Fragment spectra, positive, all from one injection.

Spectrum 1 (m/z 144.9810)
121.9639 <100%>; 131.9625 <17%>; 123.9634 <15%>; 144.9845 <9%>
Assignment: Reads as inorganic or metal-containing ion. (p = 0.80). Retention 9.4 min.

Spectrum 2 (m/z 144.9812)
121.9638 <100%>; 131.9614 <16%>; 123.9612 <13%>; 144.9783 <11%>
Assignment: Reads as inorganic or metal-containing ion. (p = 0.80). Retention 9.3 min.

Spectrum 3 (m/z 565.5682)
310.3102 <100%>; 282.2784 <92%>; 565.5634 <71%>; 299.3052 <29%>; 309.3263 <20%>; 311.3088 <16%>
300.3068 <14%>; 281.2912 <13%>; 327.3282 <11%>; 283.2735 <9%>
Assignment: Likely N-[2-(hexadecanoylamino)ethyl]octadecanamide, CCCCCCCCCCCCCCCCCC(=O)NCCNC(=O)CCCCCCCCCCCCCCC or a close isomer (C36H72N2O2, [M+H]+). Class: Fatty Acyls. (p = 0.76). Retention 9.6 min.
Fragment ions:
- 565.5634 precursor
- 327.3282 C21H43O2+
- 310.3102 C20H40NO+
- 309.3263 C20H41N2+
- 299.3052 C18H39N2O+
- 283.2735 C17H35N2O+
- 282.2784 C18H36NO+
Chance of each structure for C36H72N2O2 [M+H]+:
- N-[2-(hexadecanoylamino)ethyl]octadecanamide, CCCCCCCCCCCCCCCCCC(=O)NCCNC(=O)CCCCCCCCCCCCCCC: 76%
- not listed: 24%

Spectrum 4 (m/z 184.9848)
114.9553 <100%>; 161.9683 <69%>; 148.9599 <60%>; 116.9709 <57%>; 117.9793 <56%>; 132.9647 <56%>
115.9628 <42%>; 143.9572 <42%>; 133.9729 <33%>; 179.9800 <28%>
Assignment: Reads as inorganic or metal-containing ion. (p = 0.80). Retention 10.1 min.

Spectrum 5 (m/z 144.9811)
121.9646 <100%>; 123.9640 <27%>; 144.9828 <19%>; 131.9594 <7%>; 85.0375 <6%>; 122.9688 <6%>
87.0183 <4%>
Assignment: Reads as inorganic or metal-containing ion. (p = 0.80). Retention 9.9 min.

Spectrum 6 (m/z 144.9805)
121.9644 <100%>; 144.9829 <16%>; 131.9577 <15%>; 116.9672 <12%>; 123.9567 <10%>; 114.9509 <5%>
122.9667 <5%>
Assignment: Tentative composition C2H7ClO3P+. A better scan would help confirm this. Much of the strong signal is not assigned to this ion. Retention 8.3 min.

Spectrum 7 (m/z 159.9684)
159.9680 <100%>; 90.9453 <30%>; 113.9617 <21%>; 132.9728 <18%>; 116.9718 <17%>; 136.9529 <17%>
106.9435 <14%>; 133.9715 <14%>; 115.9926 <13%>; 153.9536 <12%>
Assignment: Reads as inorganic or metal-containing ion. A better scan would help confirm this. (p = 0.78). Retention 10.1 min.

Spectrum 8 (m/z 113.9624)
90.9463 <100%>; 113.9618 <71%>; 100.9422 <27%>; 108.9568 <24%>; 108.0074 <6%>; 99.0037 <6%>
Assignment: Reads as inorganic or metal-containing ion. A better scan would help confirm this. (p = 0.78). Retention 10.1 min.

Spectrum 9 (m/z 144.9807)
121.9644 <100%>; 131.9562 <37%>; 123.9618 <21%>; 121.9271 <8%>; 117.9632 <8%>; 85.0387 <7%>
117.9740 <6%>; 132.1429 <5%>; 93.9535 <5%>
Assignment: Reads as inorganic or metal-containing ion. (p = 0.80). Retention 8.8 min.

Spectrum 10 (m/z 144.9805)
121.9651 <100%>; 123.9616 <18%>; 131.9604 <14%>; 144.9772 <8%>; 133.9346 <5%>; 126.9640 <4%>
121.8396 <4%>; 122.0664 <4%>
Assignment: Reads as inorganic or metal-containing ion. (p = 0.80). Retention 8.8 min.

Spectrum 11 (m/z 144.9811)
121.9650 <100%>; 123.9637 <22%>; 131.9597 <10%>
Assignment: Reads as inorganic or metal-containing ion. (p = 0.80). Retention 9.3 min.

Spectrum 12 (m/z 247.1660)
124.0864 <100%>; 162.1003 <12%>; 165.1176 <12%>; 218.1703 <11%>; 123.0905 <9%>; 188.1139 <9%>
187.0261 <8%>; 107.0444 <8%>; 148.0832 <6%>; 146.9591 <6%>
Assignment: Tentative composition C12H19N6+. A better scan would help confirm this. (p = 0.90). Retention 9.9 min.
Fragment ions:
- 124.0864 C6H10N3+ (C6H9N3 lost)
- 123.0905 C7H11N2+ (C5H8N4 lost)

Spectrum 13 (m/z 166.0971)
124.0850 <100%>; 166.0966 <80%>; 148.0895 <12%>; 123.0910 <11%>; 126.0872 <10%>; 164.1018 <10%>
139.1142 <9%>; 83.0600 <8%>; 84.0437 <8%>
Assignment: Ion C8H12N3O+, likely [M+H]+ of C8H11N3O; structure open. (p = 0.87). Retention 9.2 min.
Fragment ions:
- 166.0966 precursor
- 124.0850 C6H10N3+ (C2H2O lost)
- 123.0910 C7H11N2+ (HNCO lost)
- 84.0437 C4H6NO+ (C4H6N2 lost)
- 83.0600 C4H7N2+ (C4H5NO lost)
Chance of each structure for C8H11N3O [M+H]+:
- CC(=O)Nc1ccc(C)c(N)n1 (in silico): 8%
- CC(=O)Nc1cc(C)cc(N)n1 (in silico): 4%
- CC(=O)Nc1nc(N)ccc1C (in silico): 3%
- not listed: 85%

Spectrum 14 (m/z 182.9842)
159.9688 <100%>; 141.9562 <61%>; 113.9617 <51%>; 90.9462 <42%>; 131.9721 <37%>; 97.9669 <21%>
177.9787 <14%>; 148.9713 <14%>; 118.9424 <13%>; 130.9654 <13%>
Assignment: Reads as inorganic or metal-containing ion. (p = 0.80). Retention 10.1 min.

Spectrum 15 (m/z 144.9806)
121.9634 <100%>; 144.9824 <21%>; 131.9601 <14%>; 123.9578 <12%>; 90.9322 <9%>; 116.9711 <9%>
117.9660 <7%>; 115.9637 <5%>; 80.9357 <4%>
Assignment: Reads as inorganic or metal-containing ion. (p = 0.80). Retention 8.8 min.

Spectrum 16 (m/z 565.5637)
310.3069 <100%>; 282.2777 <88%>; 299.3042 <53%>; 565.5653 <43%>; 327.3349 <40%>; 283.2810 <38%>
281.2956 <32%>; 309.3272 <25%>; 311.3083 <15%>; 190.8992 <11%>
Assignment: Likely N-[2-(hexadecanoylamino)ethyl]octadecanamide, CCCCCCCCCCCCCCCCCC(=O)NCCNC(=O)CCCCCCCCCCCCCCC or a close isomer (C36H72N2O2, [M+H]+). (p = 0.72). Retention 9.6 min.
Fragment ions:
- 327.3349 C20H43N2O+
- 310.3069 C20H40NO+
- 309.3272 C20H41N2+
- 299.3042 C18H39N2O+
- 282.2777 C18H36NO+
- 281.2956 C18H37N2+
Chance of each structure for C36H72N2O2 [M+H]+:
- N-[2-(hexadecanoylamino)ethyl]octadecanamide, CCCCCCCCCCCCCCCCCC(=O)NCCNC(=O)CCCCCCCCCCCCCCC: 72%
- not listed: 28%

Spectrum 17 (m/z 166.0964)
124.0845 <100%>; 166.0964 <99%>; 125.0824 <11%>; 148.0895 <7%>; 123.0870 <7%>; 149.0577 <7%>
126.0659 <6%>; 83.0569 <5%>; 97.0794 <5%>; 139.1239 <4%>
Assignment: Tentative composition C8H12N3O+. A better scan would help confirm this. Retention 9.2 min.

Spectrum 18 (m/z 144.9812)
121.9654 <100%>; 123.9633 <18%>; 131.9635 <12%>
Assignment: Reads as inorganic or metal-containing ion. (p = 0.80). Retention 9.9 min.

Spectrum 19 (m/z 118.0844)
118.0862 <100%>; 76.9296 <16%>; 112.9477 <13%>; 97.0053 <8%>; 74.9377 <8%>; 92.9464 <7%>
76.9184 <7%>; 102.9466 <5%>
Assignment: Reads as inorganic or metal-containing ion. A better scan would help confirm this. (p = 0.69). Retention 8.1 min.

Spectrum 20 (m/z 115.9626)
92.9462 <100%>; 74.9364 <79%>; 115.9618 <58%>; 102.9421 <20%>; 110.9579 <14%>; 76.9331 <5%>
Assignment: Reads as inorganic or metal-containing ion. A better scan would help confirm this. (p = 0.78). Retention 10.0 min.

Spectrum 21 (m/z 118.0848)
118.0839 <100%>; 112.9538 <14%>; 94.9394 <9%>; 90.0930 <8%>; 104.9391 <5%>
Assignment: Reads as inorganic or metal-containing ion. A better scan would help confirm this. (p = 0.74). Retention 8.6 min.

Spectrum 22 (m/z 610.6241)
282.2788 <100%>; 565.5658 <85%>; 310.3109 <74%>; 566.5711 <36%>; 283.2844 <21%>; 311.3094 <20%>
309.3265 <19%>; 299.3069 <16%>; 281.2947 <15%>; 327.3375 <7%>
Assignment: Tentative composition C38H80N3O2+. Another ion of the same compound would help confirm this. (p = 0.73). Retention 9.6 min.
Fragment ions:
- 565.5658 C36H73N2O2+ (C2H7N lost)
- 327.3375 C20H43N2O+
- 310.3109 C20H40NO+
- 309.3265 C20H41N2+
- 299.3069 C18H39N2O+
- 282.2788 C18H36NO+
- 281.2947 C18H37N2+

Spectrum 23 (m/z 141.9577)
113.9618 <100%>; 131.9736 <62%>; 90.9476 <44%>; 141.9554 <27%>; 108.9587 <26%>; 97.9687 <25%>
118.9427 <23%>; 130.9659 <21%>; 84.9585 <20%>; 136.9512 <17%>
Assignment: Reads as inorganic or metal-containing ion. (p = 0.80). Retention 10.1 min.

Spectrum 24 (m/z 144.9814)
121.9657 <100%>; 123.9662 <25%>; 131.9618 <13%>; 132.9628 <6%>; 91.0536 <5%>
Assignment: Reads as inorganic or metal-containing ion. (p = 0.80). Retention 8.3 min.

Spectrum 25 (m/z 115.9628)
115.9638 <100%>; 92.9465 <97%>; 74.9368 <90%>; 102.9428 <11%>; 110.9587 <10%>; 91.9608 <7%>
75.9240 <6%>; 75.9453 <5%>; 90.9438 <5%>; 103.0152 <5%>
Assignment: Reads as inorganic or metal-containing ion. (p = 0.80). Retention 10.1 min.

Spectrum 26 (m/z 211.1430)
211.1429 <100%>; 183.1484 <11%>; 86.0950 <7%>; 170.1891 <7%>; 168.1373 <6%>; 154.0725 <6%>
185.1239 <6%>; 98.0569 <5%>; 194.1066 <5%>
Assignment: Tentative composition C11H19N2O2+. (p = 0.58). Retention 8.2 min.
Fragment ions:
- 211.1429 precursor
- 183.1484 C10H19N2O+ (CO lost)
- 168.1373 C10H18NO+ (HNCO lost)
- 86.0950 C5H12N+ (C6H7NO2 lost)
Chance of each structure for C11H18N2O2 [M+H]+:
- Cyclo(proline-leucine), CC(C)CC1NC(=O)C2CCCN2C1=O: 26%
- not listed: 74%

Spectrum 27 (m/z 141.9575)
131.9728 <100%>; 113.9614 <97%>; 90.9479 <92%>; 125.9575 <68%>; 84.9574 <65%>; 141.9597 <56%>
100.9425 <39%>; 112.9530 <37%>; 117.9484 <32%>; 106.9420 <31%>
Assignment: Reads as inorganic or metal-containing ion. (p = 0.80). Retention 10.1 min.

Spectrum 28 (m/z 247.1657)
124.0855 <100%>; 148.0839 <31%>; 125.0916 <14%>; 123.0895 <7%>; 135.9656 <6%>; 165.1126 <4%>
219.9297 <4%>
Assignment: Tentative composition C12H19N6+. A better scan would help confirm this. (p = 0.90). Retention 9.9 min.
Fragment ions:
- 165.1126 C8H13N4+ (C4H6N2 lost)
- 124.0855 C6H10N3+ (C6H9N3 lost)

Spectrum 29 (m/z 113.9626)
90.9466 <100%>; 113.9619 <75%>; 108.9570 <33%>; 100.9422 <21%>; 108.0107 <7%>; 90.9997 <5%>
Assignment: Reads as inorganic or metal-containing ion. A better scan would help confirm this. (p = 0.78). Retention 10.1 min.

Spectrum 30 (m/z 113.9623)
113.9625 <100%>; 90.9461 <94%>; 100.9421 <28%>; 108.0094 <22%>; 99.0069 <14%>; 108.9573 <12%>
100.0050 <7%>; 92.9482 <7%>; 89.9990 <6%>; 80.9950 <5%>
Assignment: Reads as inorganic or metal-containing ion. (p = 0.80). Retention 10.1 min.

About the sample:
Mass spectrometer: maXis 4G
Run type: blank
Dataset: AMG Bloom Attack
Keywords: bacteria, cultures, bloom
MassIVE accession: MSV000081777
